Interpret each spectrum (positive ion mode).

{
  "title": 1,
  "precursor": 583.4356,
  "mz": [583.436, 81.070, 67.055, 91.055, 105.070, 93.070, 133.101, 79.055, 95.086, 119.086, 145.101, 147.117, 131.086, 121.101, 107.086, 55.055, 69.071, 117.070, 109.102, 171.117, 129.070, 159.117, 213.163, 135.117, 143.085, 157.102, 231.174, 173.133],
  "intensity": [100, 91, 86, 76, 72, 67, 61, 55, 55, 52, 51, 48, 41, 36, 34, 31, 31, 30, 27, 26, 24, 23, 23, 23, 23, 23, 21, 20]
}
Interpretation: Best ion formula, uncertain: C37H59O5+. CE 27.5.
Annotated peaks: 583.436 C37H59O5+ (precursor); 231.174 C16H23O+; 173.133 C13H17+; 171.117 C13H15+; 159.117 C12H15+; 157.102 C12H13+; 147.117 C11H15+; 145.101 C11H13+; 143.085 C11H11+; 135.117 C10H15+; 133.101 C10H13+; 131.086 C10H11+; 129.070 C10H9+; 121.101 C9H13+; 119.086 C9H11+; 117.070 C9H9+; 109.102 C8H13+; 107.086 C8H11+; 105.070 C8H9+; 95.086 C7H11+; 93.070 C7H9+; 91.055 C7H7+; 81.070 C6H9+; 79.055 C6H7+; 69.071 C5H9+; 67.055 C5H7+; 55.055 C4H7+

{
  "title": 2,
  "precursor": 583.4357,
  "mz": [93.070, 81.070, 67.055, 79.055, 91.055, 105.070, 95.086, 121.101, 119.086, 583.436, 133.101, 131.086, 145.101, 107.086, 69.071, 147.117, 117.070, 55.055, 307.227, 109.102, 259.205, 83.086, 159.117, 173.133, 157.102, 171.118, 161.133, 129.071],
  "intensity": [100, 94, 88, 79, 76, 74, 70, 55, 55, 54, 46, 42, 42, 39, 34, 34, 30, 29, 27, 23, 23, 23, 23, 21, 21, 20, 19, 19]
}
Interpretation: Best ion formula, uncertain: C37H59O5+. CE 27.5.
Annotated peaks: 583.436 C37H59O5+ (precursor); 307.227 C19H31O3+; 173.133 C13H17+; 171.118 C13H15+; 161.133 C12H17+; 159.117 C12H15+; 157.102 C12H13+; 147.117 C11H15+; 145.101 C11H13+; 133.101 C10H13+; 131.086 C10H11+; 129.071 C10H9+; 121.101 C9H13+; 119.086 C9H11+; 117.070 C9H9+; 109.102 C8H13+; 107.086 C8H11+; 105.070 C8H9+; 95.086 C7H11+; 93.070 C7H9+; 91.055 C7H7+; 83.086 C6H11+; 81.070 C6H9+; 79.055 C6H7+; 69.071 C5H9+; 67.055 C5H7+; 55.055 C4H7+

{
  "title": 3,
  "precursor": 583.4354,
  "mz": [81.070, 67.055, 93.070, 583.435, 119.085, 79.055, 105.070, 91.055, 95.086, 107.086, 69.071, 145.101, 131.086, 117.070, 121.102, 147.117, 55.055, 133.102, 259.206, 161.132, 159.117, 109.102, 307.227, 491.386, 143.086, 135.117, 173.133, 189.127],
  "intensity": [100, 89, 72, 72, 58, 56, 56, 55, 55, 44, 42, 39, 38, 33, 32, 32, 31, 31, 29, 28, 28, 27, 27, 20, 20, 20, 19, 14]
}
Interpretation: Best ion formula, uncertain: C37H59O5+. CE 27.5.
Annotated peaks: 583.435 C37H59O5+ (precursor); 307.227 C19H31O3+; 259.206 C18H27O+; 189.127 C13H17O+; 173.133 C13H17+; 161.132 C12H17+; 159.117 C12H15+; 147.117 C11H15+; 145.101 C11H13+; 143.086 C11H11+; 135.117 C10H15+; 133.102 C10H13+; 131.086 C10H11+; 121.102 C9H13+; 119.085 C9H11+; 117.070 C9H9+; 109.102 C8H13+; 107.086 C8H11+; 105.070 C8H9+; 95.086 C7H11+; 93.070 C7H9+; 91.055 C7H7+; 81.070 C6H9+; 79.055 C6H7+; 69.071 C5H9+; 67.055 C5H7+; 55.055 C4H7+

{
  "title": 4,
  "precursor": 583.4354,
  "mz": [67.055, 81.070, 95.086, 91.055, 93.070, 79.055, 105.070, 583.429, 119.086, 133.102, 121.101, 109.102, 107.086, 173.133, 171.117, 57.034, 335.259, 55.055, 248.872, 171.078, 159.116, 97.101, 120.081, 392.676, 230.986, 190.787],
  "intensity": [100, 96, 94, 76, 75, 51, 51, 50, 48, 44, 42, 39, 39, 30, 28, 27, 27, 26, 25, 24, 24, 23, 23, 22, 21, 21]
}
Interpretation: Fragments with one fitting formula: 173.133 C13H17+, 171.117 C13H15+, 133.102 C10H13+, 121.101 C9H13+, 120.081 C8H10N+, 119.086 C9H11+, 109.102 C8H13+, 107.086 C8H11+, 105.070 C8H9+, 95.086 C7H11+, 93.070 C7H9+, 91.055 C7H7+, 81.070 C6H9+, 79.055 C6H7+, 57.034 C3H5O+, 55.055 C4H7+. CE 27.5.

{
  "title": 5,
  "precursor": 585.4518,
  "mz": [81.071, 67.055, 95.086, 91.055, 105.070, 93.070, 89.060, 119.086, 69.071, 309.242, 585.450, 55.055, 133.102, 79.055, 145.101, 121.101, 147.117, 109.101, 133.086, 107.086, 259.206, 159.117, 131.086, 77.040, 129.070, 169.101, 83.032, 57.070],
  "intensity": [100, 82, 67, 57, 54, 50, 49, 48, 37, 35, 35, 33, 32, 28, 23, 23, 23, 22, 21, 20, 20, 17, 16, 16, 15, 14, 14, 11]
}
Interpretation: Best ion formula, uncertain: C37H61O5+. CE 27.5.
Annotated peaks: 585.450 C37H61O5+ (precursor); 259.206 C18H27O+; 169.101 C13H13+; 159.117 C12H15+; 147.117 C11H15+; 145.101 C11H13+; 133.102 C10H13+; 131.086 C10H11+; 129.070 C10H9+; 121.101 C9H13+; 119.086 C9H11+; 109.101 C8H13+; 107.086 C8H11+; 105.070 C8H9+; 95.086 C7H11+; 93.070 C7H9+; 91.055 C7H7+; 81.071 C6H9+; 79.055 C6H7+; 69.071 C5H9+; 67.055 C5H7+; 57.070 C4H9+; 55.055 C4H7+

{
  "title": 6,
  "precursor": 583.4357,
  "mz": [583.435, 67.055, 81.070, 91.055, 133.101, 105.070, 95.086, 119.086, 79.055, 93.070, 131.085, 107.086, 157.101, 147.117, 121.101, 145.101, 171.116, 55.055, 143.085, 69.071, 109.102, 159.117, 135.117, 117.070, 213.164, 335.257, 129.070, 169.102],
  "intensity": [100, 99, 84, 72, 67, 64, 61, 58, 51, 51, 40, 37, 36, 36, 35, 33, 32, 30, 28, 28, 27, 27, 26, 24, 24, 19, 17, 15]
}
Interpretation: Best ion formula, uncertain: C37H59O5+. CE 27.5.
Annotated peaks: 583.435 C37H59O5+ (precursor); 213.164 C16H21+; 169.102 C13H13+; 159.117 C12H15+; 157.101 C12H13+; 147.117 C11H15+; 145.101 C11H13+; 143.085 C11H11+; 135.117 C10H15+; 133.101 C10H13+; 131.085 C10H11+; 129.070 C10H9+; 121.101 C9H13+; 119.086 C9H11+; 117.070 C9H9+; 109.102 C8H13+; 107.086 C8H11+; 105.070 C8H9+; 95.086 C7H11+; 93.070 C7H9+; 91.055 C7H7+; 81.070 C6H9+; 79.055 C6H7+; 69.071 C5H9+; 67.055 C5H7+; 55.055 C4H7+

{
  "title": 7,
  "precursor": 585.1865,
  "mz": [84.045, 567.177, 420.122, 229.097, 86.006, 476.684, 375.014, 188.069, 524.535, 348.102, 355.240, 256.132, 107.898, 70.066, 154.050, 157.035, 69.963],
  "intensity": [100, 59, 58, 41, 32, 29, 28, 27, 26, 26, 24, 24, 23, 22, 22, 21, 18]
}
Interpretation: Mass differences fit H2O to 567.177. Fragments with one fitting formula: 154.050 C7H8NO3+, 84.045 C4H6NO+. CE 27.5.

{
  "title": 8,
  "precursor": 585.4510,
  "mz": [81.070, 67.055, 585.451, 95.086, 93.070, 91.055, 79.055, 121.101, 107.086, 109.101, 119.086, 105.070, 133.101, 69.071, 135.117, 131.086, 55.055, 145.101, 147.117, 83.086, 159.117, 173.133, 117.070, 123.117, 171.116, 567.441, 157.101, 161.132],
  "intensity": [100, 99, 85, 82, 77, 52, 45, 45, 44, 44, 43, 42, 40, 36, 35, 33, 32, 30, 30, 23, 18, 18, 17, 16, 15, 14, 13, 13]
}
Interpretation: Best ion formula, uncertain: C37H61O5+. CE 27.5.
Annotated peaks: 585.451 C37H61O5+ (precursor); 567.441 C37H59O4+ loss of H2O; 173.133 C13H17+; 171.116 C13H15+; 161.132 C12H17+; 159.117 C12H15+; 157.101 C12H13+; 147.117 C11H15+; 145.101 C11H13+; 135.117 C10H15+; 133.101 C10H13+; 131.086 C10H11+; 123.117 C9H15+; 121.101 C9H13+; 119.086 C9H11+; 117.070 C9H9+; 109.101 C8H13+; 107.086 C8H11+; 105.070 C8H9+; 95.086 C7H11+; 93.070 C7H9+; 91.055 C7H7+; 83.086 C6H11+; 81.070 C6H9+; 79.055 C6H7+; 69.071 C5H9+; 67.055 C5H7+; 55.055 C4H7+

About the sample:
Study organism: Marchantia polymorpha
Instrument: Q Exactive
Project: Reference metabolome of Marchantia polymorpha, several tissues, redundant spectra removed
